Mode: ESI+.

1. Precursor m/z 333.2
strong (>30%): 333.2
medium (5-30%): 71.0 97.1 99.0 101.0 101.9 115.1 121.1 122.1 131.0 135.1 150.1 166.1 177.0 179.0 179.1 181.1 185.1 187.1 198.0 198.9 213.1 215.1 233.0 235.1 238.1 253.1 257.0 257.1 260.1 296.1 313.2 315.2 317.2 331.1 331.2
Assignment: Ion formula probably C20H29O4+. This scan alone may not settle the call. Retention 205 s.

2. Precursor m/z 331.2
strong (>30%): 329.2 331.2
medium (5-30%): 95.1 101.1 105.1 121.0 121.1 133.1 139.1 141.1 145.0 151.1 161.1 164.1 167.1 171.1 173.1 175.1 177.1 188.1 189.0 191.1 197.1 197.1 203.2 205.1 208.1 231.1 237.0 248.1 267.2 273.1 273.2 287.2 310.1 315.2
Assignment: Ion formula probably C20H27O4+. This scan alone may not settle the call. Retention 208 s.

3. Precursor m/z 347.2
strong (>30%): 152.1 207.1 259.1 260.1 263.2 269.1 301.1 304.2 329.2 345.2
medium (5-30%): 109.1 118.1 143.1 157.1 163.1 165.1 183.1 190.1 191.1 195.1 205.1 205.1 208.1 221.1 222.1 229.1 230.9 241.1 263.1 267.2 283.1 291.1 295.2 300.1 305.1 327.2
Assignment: Ion formula probably C20H27O5+. This scan alone may not settle the call. Retention 201 s.

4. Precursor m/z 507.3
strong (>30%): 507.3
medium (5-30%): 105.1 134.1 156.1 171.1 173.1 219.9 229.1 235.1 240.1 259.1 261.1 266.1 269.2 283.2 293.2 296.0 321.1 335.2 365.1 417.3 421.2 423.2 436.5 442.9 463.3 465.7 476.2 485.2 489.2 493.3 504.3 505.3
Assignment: Ion formula probably C29H47O7+. This scan alone may not settle the call. Retention 390 s.

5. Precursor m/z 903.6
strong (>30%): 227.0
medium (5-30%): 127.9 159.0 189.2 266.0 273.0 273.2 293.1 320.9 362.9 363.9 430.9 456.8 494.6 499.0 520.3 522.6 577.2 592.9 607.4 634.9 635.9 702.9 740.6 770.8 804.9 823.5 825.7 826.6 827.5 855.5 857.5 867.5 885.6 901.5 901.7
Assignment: Ion formula probably C55H75N4O7+. This scan alone may not settle the call. Retention 697 s.

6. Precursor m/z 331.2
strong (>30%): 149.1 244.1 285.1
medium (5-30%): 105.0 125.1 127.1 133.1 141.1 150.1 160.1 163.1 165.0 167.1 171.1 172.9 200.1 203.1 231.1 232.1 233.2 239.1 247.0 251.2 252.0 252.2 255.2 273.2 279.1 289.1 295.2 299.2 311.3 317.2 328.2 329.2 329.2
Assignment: Ion formula probably C20H27O4+. This scan alone may not settle the call. Retention 259 s.

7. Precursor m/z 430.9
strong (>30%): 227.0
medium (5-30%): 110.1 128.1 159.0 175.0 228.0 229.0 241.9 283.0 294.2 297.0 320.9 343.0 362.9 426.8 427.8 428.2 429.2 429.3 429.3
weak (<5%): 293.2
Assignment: Likely inorganic or metal-containing ion. This scan alone may not settle the call. Retention 639 s.

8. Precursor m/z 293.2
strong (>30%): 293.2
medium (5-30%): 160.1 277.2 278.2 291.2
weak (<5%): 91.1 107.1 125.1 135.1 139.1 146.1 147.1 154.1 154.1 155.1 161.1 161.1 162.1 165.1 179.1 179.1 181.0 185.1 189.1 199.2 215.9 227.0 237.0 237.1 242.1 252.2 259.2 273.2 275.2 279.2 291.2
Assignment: Ion formula probably C18H29O3+. This scan alone may not settle the call. Retention 352 s.

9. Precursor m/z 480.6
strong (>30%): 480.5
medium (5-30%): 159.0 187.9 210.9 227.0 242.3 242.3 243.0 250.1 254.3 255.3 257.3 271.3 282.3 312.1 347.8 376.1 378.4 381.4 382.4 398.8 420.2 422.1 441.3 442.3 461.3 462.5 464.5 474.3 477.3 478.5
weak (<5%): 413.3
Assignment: Ion formula probably C33H70N+. This scan alone may not settle the call. Retention 666 s.

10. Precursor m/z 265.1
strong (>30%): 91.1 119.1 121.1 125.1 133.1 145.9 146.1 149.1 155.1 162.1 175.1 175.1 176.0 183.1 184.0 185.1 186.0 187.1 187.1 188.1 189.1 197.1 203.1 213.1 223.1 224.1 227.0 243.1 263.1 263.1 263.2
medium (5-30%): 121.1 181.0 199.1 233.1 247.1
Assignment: Ion formula probably C15H21O4+. Retention 194 s.

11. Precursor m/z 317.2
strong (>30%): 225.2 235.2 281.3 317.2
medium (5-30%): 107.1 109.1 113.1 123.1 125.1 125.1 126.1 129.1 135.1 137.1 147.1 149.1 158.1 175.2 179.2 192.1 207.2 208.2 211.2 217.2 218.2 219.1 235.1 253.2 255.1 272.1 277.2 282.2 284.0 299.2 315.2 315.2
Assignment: Ion formula probably C20H29O3+. This scan alone may not settle the call. Retention 349 s.

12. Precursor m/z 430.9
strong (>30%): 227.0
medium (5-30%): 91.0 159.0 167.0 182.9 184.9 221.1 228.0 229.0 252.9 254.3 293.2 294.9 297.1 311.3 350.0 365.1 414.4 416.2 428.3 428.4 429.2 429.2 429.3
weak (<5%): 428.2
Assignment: Likely inorganic or metal-containing ion. This scan alone may not settle the call. Retention 672 s.

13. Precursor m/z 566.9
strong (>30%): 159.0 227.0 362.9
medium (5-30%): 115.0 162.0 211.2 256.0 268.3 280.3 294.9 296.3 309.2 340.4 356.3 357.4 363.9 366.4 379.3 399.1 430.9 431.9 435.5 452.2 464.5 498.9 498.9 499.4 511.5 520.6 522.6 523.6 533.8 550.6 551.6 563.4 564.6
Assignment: Likely inorganic or metal-containing ion. This scan alone may not settle the call. Retention 694 s.

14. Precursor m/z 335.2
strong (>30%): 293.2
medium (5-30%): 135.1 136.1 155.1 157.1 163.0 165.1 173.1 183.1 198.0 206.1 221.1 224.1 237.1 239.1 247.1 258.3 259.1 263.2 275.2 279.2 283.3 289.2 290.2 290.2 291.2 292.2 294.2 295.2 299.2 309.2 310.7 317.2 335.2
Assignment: Ion formula probably C20H31O4+. This scan alone may not settle the call. Retention 337 s.

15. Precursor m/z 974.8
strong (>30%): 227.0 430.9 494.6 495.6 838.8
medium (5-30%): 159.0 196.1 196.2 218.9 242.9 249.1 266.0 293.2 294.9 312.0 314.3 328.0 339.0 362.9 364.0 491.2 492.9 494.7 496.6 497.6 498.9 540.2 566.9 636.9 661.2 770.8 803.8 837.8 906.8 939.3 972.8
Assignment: Ion formula probably C63H108NO6+. This scan alone may not settle the call. Retention 687 s.

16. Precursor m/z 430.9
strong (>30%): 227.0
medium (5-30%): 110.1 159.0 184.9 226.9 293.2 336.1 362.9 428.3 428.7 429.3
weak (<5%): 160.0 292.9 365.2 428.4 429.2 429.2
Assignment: Likely inorganic or metal-containing ion. Retention 673 s.

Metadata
Organism: Cyanobacteria
Mass spectrometer: maXis
Preparation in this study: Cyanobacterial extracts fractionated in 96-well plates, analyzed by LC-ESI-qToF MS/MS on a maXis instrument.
Method: LC-ESI-qToF MS/MS, maXis
Dataset: Cyanobacteria
Accession: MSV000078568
